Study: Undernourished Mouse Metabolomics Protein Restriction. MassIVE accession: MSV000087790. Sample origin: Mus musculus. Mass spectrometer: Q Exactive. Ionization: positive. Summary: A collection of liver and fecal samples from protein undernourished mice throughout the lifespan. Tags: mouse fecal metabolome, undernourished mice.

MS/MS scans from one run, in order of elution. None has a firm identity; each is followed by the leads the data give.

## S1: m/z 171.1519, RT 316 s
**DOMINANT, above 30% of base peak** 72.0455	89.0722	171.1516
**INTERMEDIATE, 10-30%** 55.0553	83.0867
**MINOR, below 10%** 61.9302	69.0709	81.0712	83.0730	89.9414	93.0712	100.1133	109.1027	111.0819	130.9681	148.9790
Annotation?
Fragments with one fitting formula: 111.0819 C7H11O+, 109.1027 C8H13+, 89.0722 C3H9N2O+, 83.0867 C6H11+, 72.0455 C3H6NO+, 55.0553 C4H7+. Formula: undetermined. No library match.

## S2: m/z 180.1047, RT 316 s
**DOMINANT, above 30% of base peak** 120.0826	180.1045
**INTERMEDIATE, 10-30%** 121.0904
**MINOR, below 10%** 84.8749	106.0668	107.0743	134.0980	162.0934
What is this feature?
Precursor loses H2O to 162.0934, C2H4O2 to 120.0826. Formula: undetermined. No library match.

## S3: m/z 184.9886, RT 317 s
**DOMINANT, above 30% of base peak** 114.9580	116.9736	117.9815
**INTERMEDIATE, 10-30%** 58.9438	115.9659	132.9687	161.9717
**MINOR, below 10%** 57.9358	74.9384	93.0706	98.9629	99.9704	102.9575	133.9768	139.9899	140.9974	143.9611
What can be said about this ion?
Likely inorganic or metal-containing ion.

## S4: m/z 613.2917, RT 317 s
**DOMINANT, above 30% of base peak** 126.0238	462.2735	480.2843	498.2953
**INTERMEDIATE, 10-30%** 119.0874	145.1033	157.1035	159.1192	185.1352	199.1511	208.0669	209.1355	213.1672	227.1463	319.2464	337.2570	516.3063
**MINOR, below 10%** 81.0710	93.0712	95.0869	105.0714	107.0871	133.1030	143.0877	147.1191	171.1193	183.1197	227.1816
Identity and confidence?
Fragments with one fitting formula: 107.0871 C8H11+, 95.0869 C7H11+, 93.0712 C7H9+, 81.0710 C6H9+. Formula: undetermined. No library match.

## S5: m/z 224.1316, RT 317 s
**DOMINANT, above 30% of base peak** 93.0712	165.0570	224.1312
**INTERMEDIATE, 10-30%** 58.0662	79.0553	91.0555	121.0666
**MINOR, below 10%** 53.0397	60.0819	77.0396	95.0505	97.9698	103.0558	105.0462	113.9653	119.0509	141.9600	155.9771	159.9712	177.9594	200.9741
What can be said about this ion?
Precursor loses C3H9N to 165.0570. Formula candidates: C9H22NO3S+ (83% of fragment height). If C9H22NO3S+: peaks explained: 165.0570 C6H13O3S+, 121.0666 C5H13OS+, 95.0505 C6H7O+, 93.0712 C7H9+, 91.0555 C7H7+, 79.0553 C6H7+, 77.0396 C6H5+, 60.0819 C3H10N+, 58.0662 C3H8N+. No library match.

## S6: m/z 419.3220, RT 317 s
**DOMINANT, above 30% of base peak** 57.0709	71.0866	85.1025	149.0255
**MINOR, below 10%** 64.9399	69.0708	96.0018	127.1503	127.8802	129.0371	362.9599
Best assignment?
Fragments with one fitting formula: 85.1025 C6H13+, 71.0866 C5H11+, 57.0709 C4H9+. Formula: undetermined. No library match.

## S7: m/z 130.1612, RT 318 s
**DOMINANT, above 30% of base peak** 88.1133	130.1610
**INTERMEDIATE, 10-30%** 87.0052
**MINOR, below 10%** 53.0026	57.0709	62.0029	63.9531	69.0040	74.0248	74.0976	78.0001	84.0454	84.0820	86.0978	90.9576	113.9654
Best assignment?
Precursor loses C3H6 to 88.1133, C4H8 to 74.0976. Fragments with one fitting formula: 88.1133 C5H14N+, 86.0978 C5H12N+, 74.0976 C4H12N+, 57.0709 C4H9+. Formula: undetermined. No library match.

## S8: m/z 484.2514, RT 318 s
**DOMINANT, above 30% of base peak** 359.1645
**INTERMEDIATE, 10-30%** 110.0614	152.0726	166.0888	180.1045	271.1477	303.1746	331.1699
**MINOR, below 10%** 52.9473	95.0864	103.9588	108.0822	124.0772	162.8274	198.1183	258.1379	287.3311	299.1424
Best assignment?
Fragments with one fitting formula: 124.0772 C7H10NO+, 110.0614 C6H8NO+. Formula: undetermined. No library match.

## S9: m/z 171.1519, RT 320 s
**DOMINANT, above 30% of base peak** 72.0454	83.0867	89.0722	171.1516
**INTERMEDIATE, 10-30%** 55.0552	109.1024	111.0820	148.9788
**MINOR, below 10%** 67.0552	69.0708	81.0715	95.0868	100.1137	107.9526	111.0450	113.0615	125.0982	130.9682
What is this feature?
Fragments with one fitting formula: 111.0820 C7H11O+, 109.1024 C8H13+, 100.1137 C6H14N+, 89.0722 C3H9N2O+, 83.0867 C6H11+, 72.0454 C3H6NO+, 55.0552 C4H7+. Formula: undetermined. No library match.

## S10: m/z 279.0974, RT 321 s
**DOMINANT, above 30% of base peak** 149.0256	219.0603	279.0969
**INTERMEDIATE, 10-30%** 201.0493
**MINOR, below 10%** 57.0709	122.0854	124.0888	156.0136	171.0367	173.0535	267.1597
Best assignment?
Precursor loses C6H6 to 201.0493. Fragments with one fitting formula: 57.0709 C4H9+. Formula: undetermined. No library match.

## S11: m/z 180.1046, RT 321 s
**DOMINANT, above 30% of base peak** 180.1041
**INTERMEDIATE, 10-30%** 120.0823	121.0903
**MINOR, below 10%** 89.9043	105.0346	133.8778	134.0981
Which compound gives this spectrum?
Precursor loses CH2O2 to 134.0981, C2H4O2 to 120.0823. Formula: undetermined. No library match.

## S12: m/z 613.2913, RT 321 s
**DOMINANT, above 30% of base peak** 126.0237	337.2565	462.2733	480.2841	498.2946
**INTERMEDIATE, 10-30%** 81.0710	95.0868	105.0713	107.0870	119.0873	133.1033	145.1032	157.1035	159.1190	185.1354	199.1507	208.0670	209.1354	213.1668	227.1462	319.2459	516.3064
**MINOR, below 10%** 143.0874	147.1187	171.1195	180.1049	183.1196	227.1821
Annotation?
Fragments with one fitting formula: 107.0870 C8H11+, 95.0868 C7H11+, 81.0710 C6H9+. Formula: undetermined. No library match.

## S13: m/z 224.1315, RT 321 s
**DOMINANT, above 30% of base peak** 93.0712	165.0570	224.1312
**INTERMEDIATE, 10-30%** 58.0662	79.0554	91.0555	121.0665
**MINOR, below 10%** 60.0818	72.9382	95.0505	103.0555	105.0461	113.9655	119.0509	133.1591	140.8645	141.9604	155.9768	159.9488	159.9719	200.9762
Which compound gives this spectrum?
Precursor loses C3H9N to 165.0570. Formula candidates: C9H22NO3S+ (76% of fragment height). If C9H22NO3S+: main product ions: 165.0570 C6H13O3S+, 95.0505 C6H7O+, 93.0712 C7H9+, 91.0555 C7H7+, 79.0554 C6H7+, 60.0818 C3H10N+, 58.0662 C3H8N+. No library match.

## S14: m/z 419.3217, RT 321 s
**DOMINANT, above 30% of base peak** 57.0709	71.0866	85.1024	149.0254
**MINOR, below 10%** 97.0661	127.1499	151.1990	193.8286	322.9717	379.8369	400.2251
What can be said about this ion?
Fragments with one fitting formula: 85.1024 C6H13+, 71.0866 C5H11+, 57.0709 C4H9+. Formula: undetermined. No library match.

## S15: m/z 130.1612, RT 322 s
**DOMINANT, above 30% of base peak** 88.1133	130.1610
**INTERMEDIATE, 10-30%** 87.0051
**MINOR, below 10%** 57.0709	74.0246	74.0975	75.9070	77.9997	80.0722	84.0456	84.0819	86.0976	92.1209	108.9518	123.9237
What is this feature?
Precursor loses C3H6 to 88.1133, C4H8 to 74.0975. Fragments with one fitting formula: 88.1133 C5H14N+, 86.0976 C5H12N+, 74.0975 C4H12N+, 57.0709 C4H9+. Formula: undetermined. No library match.
